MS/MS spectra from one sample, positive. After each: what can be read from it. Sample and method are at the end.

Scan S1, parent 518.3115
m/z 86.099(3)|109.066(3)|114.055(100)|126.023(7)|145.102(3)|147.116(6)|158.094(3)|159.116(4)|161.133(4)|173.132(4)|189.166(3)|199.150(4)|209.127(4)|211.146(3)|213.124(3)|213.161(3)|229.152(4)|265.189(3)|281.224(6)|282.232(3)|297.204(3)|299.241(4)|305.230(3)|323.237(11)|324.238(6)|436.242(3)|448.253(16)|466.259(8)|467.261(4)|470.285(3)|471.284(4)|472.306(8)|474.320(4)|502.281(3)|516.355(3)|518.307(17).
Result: Fragments with one fitting formula: 147.116 C11H15+, 114.055 C5H8NO2+. Formula: undetermined. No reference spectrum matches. Retention 3.7 min.

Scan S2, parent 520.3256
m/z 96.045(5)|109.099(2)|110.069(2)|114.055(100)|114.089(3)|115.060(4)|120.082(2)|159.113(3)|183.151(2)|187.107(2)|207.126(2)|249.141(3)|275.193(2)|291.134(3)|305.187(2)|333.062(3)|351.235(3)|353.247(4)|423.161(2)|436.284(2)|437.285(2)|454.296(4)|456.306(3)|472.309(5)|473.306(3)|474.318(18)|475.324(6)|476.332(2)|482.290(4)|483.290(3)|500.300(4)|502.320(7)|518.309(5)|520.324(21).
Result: Precursor loses CH2O2 to 474.318. Fragments with one fitting formula: 114.055 C5H8NO2+, 96.045 C5H6NO+. Formula: undetermined. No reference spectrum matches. Retention 3.8 min.

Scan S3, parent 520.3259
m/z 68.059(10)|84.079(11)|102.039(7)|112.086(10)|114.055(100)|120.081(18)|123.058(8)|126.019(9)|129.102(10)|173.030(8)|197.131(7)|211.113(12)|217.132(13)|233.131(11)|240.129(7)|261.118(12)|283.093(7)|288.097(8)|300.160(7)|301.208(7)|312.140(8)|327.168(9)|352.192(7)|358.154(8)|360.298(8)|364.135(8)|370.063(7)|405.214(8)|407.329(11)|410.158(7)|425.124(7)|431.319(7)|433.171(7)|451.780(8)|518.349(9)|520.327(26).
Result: Fragments with one fitting formula: 126.019 C5H4NO3+, 120.081 C8H10N+, 114.055 C5H8NO2+, 112.086 C5H10N3+. Possible markers: 120.081 (phenylalanine immonium). Formula: undetermined. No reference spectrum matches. Retention 3.5 min.

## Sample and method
Sample origin: Mus musculus
Instrument: impact
Run details: method: C18 RP-UHPLC, Bruker Maxis Impact, positive ESI; material: caecum tissue; extract: methanol-water (1:1); health: healthy
Title: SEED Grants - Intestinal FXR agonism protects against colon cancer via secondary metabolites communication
Tags: SEED Grants, Mouse, GNPS, Metabolomics
